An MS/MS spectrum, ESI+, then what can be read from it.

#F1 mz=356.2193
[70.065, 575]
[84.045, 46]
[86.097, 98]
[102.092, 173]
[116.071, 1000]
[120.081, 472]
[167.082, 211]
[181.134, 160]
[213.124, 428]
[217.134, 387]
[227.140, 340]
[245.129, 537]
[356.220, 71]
Likely formula C17H29N3O5 ([M+H]+, ion C17H30N3O5+). Likely class: Carboxylic acids and derivatives. A better scan would help confirm this. RT = 232 s.
Fragment ions: m/z 70.065 C4H8N+; m/z 84.045 C4H6NO+; m/z 86.097 C5H12N+; m/z 102.092 C5H12NO+; m/z 116.071 C5H10NO2+; m/z 120.081 C8H10N+; m/z 167.082 C8H11N2O2+; m/z 181.134 C10H17N2O+; m/z 213.124 C10H17N2O3+; m/z 227.140 C11H19N2O3+; m/z 245.129 C14H17N2O2+; m/z 356.220 precursor

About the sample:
Sample origin: Burkholderia thailandensis
Acquired on: impact II
Preparation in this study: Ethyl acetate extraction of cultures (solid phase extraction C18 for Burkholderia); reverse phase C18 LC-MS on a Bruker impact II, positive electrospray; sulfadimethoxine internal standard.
Run details: material: bacterial culture extract; extract: ethyl acetate (100%)
Repository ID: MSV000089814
